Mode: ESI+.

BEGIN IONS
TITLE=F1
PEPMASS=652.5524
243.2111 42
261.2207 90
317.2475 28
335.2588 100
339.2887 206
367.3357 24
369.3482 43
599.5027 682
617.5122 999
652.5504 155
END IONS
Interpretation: Tentative composition C39H74NO6+. RT 364 s.
Fragment ions: 652.5504 C39H74NO6+ (precursor); 617.5122 C39H69O5+; 599.5027 C39H67O4+; 339.2887 C21H39O3+; 335.2588 C21H35O3+; 261.2207 C18H29O+; 243.2111 C18H27+

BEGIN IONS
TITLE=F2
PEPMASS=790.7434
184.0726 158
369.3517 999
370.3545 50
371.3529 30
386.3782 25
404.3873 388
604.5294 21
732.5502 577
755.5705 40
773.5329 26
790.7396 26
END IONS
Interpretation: Tentative composition C54H96NO2+. Confidence 0.58. RT 366 s.
Fragment ions: 790.7396 C54H96NO2+ (precursor); 404.3873 C27H50NO+; 369.3517 C27H45+

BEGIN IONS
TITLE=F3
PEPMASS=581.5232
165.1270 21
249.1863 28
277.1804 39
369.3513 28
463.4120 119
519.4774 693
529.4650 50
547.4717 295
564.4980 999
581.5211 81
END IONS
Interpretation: Neutral losses: NH3 to 564.4980. Tentative formulas, best first: C35H69N2O4+ (score 0.90, explains 60%). Assuming C35H69N2O4+: peaks explained: 564.4980 C35H66NO4+, 519.4774 C34H63O3+. RT 372 s.

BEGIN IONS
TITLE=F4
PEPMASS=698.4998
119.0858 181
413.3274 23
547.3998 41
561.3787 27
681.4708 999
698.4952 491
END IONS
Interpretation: Tentative composition C42H68NO7+. Confidence 0.58. RT 372 s.
Fragment ions: 698.4952 C42H68NO7+ (precursor); 681.4708 C42H65O7+; 547.3998 C33H55O6+; 119.0858 C9H11+
Structure candidates for C42H64O7 [M+NH4]+, most likely first: CCCCCCCCCCCCCCCCCC(=O)OCC(O)C1OC(c2ccc(C)c(C)c2)OC2COC(c3ccc(C)c(C)c3)OC21 0.14; other 0.86

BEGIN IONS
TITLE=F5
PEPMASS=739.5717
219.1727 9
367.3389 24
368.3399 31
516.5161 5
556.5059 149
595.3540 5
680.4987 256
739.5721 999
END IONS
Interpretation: C40H81N2NaO6P+; most likely C40H81N2O6P as [M+Na]+. No structure assigned. Confidence 0.87. RT 373 s.
Fragment ions: 739.5721 C40H81N2NaO6P+ (precursor); 680.4987 C37H72NNaO6P+; 556.5059 C35H67NNaO2+; 367.3389 C27H43+

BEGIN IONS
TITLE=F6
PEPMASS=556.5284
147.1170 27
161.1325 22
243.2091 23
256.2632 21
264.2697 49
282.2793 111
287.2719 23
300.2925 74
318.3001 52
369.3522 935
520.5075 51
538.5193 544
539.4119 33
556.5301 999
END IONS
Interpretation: Neutral losses: H2O to 538.5193. Tentative formulas, best first: C34H70NO4+ (score 0.95, explains 59%). Top candidate: [M+H]+ of C34H69NO4. Assuming C34H70NO4+: main product ions: 538.5193 C34H68NO3+, 520.5075 C34H66NO2+, 318.3001 C18H40NO3+, 300.2925 C18H38NO2+, 282.2793 C18H36NO+, 264.2697 C18H34N+. RT 392 s.

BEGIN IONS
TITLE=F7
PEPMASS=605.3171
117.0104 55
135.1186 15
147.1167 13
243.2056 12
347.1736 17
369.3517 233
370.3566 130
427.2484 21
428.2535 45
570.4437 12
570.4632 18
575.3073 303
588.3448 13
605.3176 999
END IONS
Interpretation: Tentative composition C33H51O6P2+. The call may need more than this one scan. Confidence 0.54. RT 394 s.
Fragment ions: 605.3176 C33H51O6P2+ (precursor); 575.3073 C32H49O5P2+; 369.3517 C27H45+; 347.1736 C13H33O6P2+; 147.1167 C11H15+
Structure candidates for C33H50O6P2 [M+H]+, most likely first: Bis (2,4-di-tert-butylphenyl) pentaerythritol diphosphite, CC(C)(C)c1ccc(OP2OCC3(CO2)COP(Oc2ccc(C(C)(C)C)cc2C(C)(C)C)OC3)c(C(C)(C)C)c1 0.43; other 0.57

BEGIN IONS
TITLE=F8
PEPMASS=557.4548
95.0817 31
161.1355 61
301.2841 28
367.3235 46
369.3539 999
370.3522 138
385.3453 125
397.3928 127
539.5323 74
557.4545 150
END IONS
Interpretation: Tentative composition C36H61O4+. This scan alone may not settle the call. Confidence 0.84. RT 400 s.
Fragment ions: 557.4545 C36H61O4+ (precursor); 385.3453 C27H45O+; 369.3539 C27H45+; 367.3235 C23H43O3+

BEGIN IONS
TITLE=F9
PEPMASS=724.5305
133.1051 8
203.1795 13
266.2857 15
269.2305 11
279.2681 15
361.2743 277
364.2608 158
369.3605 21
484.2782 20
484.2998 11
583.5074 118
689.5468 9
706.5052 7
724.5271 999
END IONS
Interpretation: Tentatively the lipid PE O-36:5 (C41H74NO7P, [M+H]+). Confidence 0.58. RT 405 s.
Fragment ions: 724.5271 C41H75NO7P+ (precursor); 583.5074 C39H67O3+; 364.2608 C18H39NO4P+; 361.2743 C23H37O3+; 279.2681 C19H35O+; 266.2857 C18H36N+; 203.1795 C15H23+

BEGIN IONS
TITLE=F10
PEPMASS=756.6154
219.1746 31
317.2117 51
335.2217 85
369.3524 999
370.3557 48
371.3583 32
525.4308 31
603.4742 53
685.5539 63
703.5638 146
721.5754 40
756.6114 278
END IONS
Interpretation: Tentatively CCCCCC(O)C=CC1C(O)CC(O)C1CC(=O)CCCCC(=O)OC1CCC2(C)C(=CCC3C2CCC2(C)C(C(C)CCCC(C)C)CCC32)C1 (C47H78O6, [M+NH4]+). Confidence 0.56. RT 410 s.
Fragment ions: 756.6114 C47H82NO6+ (precursor); 721.5754 C47H77O5+; 703.5638 C47H75O4+; 685.5539 C47H73O3+; 369.3524 C27H45+; 335.2217 C20H31O4+; 317.2117 C20H29O3+
Structure candidates for C47H78O6 [M+NH4]+, most likely first: CCCCCC(O)C=CC1C(O)CC(O)C1CC(=O)CCCCC(=O)OC1CCC2(C)C(=CCC3C2CCC2(C)C(C(C)CCCC(C)C)CCC32)C1 0.56; CCCCCC(O)C=CC1OC(O)CC(O)C1CC=CCCCC(=O)OC1CCC2(C)C(=CCC3C2CCC2(C)C(C(C)CCCC(C)C)CCC32)C1 0.25; other 0.19

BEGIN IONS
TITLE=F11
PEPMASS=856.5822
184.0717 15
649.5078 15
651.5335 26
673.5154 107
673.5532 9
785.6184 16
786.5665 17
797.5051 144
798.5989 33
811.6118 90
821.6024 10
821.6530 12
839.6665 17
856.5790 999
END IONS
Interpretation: The ion is C48H84NNaO8P+. RT 411 s.

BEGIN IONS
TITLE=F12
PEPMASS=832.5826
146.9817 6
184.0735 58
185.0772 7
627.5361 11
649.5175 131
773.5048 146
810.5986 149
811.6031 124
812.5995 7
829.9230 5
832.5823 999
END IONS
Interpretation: Tentative composition C46H84NNaO8P+. This scan alone may not settle the call. RT 414 s.

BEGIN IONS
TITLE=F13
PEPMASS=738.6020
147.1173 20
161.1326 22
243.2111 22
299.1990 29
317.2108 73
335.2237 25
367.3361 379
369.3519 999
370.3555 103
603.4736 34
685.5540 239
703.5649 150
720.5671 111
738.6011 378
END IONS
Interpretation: [M+NH4]+ of C47H76O5; a weak lead is CCCCCC(O)C=CC1C(O)CC(=O)C1CC=CCCCC(=O)OC1CCC2(C)C(=CCC3C2CCC2(C)C(C(C)CCCC(C)C)CCC32)C1 or something close to it. Confidence 0.51. RT 425 s.
Fragment ions: 738.6011 C47H80NO5+ (precursor); 720.5671 C47H76O5+•; 703.5649 C47H75O4+; 685.5540 C47H73O3+; 369.3519 C27H45+; 367.3361 C27H43+; 317.2108 C20H29O3+
Structure candidates for C47H76O5 [M+NH4]+, most likely first: CCCCCC(O)C=CC1C(O)CC(=O)C1CC=CCCCC(=O)OC1CCC2(C)C(=CCC3C2CCC2(C)C(C(C)CCCC(C)C)CCC32)C1 0.30; other 0.70

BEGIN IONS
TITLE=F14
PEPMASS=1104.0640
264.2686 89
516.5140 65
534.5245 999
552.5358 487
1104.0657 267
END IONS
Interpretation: Tentative composition C70H139N2O6+. Much of the strong signal is not assigned to this ion. RT 431 s.

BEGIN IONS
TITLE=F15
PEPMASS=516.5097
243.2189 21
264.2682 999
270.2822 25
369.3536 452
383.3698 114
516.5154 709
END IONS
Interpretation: Tentative composition C35H66NO+. Confidence 0.62. RT 432 s.
Fragment ions: 516.5154 C35H66NO+ (precursor); 264.2682 C18H34N+

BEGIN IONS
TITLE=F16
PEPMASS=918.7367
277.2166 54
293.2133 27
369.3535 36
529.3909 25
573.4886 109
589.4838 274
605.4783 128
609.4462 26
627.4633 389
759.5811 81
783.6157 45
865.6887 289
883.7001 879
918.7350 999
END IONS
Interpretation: Tentative composition C55H100NO9+. RT 436 s.
Fragment ions: 918.7350 C55H100NO9+ (precursor); 883.7001 C55H95O8+; 865.6887 C55H93O7+; 759.5811 C46H79O8+; 605.4783 C37H65O6+; 589.4838 C37H65O5+; 573.4886 C37H65O4+; 369.3535 C27H45+; 277.2166 C18H29O2+

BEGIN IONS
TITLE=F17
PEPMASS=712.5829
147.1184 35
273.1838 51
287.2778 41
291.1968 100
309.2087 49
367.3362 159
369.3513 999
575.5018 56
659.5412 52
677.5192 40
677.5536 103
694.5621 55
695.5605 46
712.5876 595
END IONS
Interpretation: C45H78NO5+; most likely C45H74O5 as [M+NH4]+. No structure assigned. Confidence 0.80. RT 441 s.
Fragment ions: 712.5876 C45H78NO5+ (precursor); 695.5605 C45H75O5+; 677.5536 C45H73O4+; 659.5412 C45H71O3+; 575.5018 C37H67O4+; 369.3513 C27H45+; 367.3362 C27H43+; 291.1968 C18H27O3+
Structure candidates for C45H74O5 [M+NH4]+, most likely first: CCCCCC(O)C=CC1C(O)CC(O)C1CC=CCC(=O)OC1CCC2(C)C(=CCC3C2CCC2(C)C(C(C)CCCC(C)C)CCC32)C1 0.26; other 0.74

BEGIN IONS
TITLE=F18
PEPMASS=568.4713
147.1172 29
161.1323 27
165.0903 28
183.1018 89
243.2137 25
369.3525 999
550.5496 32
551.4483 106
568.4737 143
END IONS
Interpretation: C37H62NO3+; most likely C37H58O3 as [M+NH4]+. No structure assigned. Confidence 0.73. RT 445 s.
Fragment ions: 568.4737 C37H62NO3+ (precursor); 551.4483 C37H59O3+; 369.3525 C27H45+; 183.1018 C10H15O3+

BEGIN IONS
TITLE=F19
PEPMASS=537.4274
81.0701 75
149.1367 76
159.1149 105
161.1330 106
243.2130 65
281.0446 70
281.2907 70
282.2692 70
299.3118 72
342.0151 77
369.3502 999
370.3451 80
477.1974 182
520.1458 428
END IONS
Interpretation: Tentative composition C34H58NaO3+. Confidence 0.59. RT 448 s.
Fragment ions: 243.2130 C18H27+; 161.1330 C12H17+; 81.0701 C6H9+
Structure candidates for C34H58O3 [M+Na]+, most likely first: CCCCCCOC(=O)OC1CCC2(C)C(=CCC3C2CCC2(C)C(C(C)CCCC(C)C)CCC32)C1 0.39; CCCCCCCCC1CCC2C3CC=C4CC(OC(=O)OCCCCCC)CCC4(C)C3CCC12C 0.09; other 0.52

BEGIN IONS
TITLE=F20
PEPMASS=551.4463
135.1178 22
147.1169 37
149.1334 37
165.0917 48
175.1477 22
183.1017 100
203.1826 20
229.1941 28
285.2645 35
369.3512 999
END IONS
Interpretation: Probably CE 10:3;O, C37H58O3, as [M+H]+. Confidence 0.73. RT 450 s.
Fragment ions: 369.3512 C27H45+; 183.1017 C10H15O3+; 165.0917 C10H13O2+

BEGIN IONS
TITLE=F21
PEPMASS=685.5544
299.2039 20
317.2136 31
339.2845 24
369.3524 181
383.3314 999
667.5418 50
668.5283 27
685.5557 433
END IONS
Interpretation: Tentative composition C47H73O3+. Another ion of the same compound would help confirm this. Confidence 0.74. RT 451 s.
Fragment ions: 685.5557 C47H73O3+ (precursor); 383.3314 C27H43O+; 369.3524 C27H45+

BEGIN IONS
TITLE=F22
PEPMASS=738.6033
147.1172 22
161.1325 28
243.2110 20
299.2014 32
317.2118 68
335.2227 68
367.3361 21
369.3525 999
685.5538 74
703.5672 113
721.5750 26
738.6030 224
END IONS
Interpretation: [M+NH4]+ of C47H76O5; a weak lead is CCCCCC(O)C=CC1C(O)CC(=O)C1CC=CCCCC(=O)OC1CCC2(C)C(=CCC3C2CCC2(C)C(C(C)CCCC(C)C)CCC32)C1 or something close to it. Class: Steroids and steroid derivatives. Confidence 0.51. RT 451 s.
Fragment ions: 738.6030 C47H80NO5+ (precursor); 703.5672 C47H75O4+; 685.5538 C47H73O3+; 369.3525 C27H45+; 335.2227 C20H31O4+; 317.2118 C20H29O3+
Structure candidates for C47H76O5 [M+NH4]+, most likely first: CCCCCC(O)C=CC1C(O)CC(=O)C1CC=CCCCC(=O)OC1CCC2(C)C(=CCC3C2CCC2(C)C(C(C)CCCC(C)C)CCC32)C1 0.30; other 0.70

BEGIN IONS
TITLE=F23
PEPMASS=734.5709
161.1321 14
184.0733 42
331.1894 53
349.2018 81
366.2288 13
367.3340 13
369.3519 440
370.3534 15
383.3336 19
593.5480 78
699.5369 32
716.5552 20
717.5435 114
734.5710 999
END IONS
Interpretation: Tentative formulas, best first: C39H80N3O7S+ (score 0.14, explains 96%); C42H76N3O7+ (score 0.10, explains 97%). RT 454 s.

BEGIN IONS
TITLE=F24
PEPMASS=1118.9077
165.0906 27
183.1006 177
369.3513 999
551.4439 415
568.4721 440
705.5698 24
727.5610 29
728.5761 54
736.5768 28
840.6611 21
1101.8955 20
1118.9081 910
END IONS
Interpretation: Tentative composition C74H120NO6+. Another ion of the same compound would help confirm this. RT 455 s.

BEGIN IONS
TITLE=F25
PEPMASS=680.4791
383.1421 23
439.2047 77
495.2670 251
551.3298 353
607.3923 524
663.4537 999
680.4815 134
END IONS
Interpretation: [M+NH4]+ of C42H63O4P; probably Tris(2,4-di-tert-butylphenyl)phosphate, CC(C)(C)c1ccc(OP(=O)(Oc2ccc(C(C)(C)C)cc2C(C)(C)C)Oc2ccc(C(C)(C)C)cc2C(C)(C)C)c(C(C)(C)C)c1 or a near isomer. Class: Organic phosphoric acids and derivatives. Confidence 0.78. RT 459 s.
Fragment ions: 680.4815 C42H67NO4P+ (precursor); 663.4537 C42H64O4P+; 607.3923 C38H56O4P+; 551.3298 C34H48O4P+; 495.2670 C30H40O4P+; 439.2047 C26H32O4P+
Structure candidates for C42H63O4P [M+NH4]+, most likely first: Tris(2,4-di-tert-butylphenyl)phosphate, CC(C)(C)c1ccc(OP(=O)(Oc2ccc(C(C)(C)C)cc2C(C)(C)C)Oc2ccc(C(C)(C)C)cc2C(C)(C)C)c(C(C)(C)C)c1 0.36; tris(3,5-ditert-butylphenyl) phosphate, CC(C)(C)c1cc(OP(=O)(Oc2cc(C(C)(C)C)cc(C(C)(C)C)c2)Oc2cc(C(C)(C)C)cc(C(C)(C)C)c2)cc(C(C)(C)C)c1 0.04; other 0.60

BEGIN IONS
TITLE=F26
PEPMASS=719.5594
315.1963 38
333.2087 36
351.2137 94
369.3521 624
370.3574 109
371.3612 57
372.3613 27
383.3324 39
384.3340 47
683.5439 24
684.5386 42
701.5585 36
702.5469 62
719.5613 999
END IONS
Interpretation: Tentatively the lipid CE 20:5;O3 (C47H74O5, [M+H]+). Confidence 0.53. RT 459 s.
Fragment ions: 719.5613 C47H75O5+ (precursor); 383.3324 C27H43O+; 369.3521 C27H45+; 351.2137 C27H27+; 333.2087 C20H29O4+; 315.1963 C20H27O3+

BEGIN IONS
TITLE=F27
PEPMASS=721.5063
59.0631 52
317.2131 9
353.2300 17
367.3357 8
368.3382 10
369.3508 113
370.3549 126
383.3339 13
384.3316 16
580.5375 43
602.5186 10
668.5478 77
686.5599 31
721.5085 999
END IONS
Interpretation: Tentative composition C44H70N2O4P+. Another ion of the same compound would help confirm this. RT 459 s.

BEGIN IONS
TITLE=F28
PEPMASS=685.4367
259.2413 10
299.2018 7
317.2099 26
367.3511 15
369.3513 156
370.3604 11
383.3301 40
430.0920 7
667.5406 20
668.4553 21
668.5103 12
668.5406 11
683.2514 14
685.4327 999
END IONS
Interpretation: Tentative composition C42H63NaO4P+. Another ion of the same compound would help confirm this. Confidence 0.58. RT 461 s.

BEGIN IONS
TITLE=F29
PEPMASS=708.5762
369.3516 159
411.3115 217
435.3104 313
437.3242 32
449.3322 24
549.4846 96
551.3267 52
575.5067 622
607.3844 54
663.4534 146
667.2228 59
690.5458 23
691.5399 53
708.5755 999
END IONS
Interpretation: C42H78NO7+; most likely C42H74O7 as [M+NH4]+. No structure assigned. Confidence 0.94. RT 461 s.
Fragment ions: 708.5755 C42H78NO7+ (precursor); 575.5067 C37H67O4+; 435.3104 C26H43O5+; 411.3115 C24H43O5+; 369.3516 C27H45+

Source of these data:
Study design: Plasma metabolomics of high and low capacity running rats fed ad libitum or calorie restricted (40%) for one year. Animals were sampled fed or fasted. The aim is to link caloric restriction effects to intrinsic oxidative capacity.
Method: reversed phase LC-QTOF
Run type: pooled QC
Title: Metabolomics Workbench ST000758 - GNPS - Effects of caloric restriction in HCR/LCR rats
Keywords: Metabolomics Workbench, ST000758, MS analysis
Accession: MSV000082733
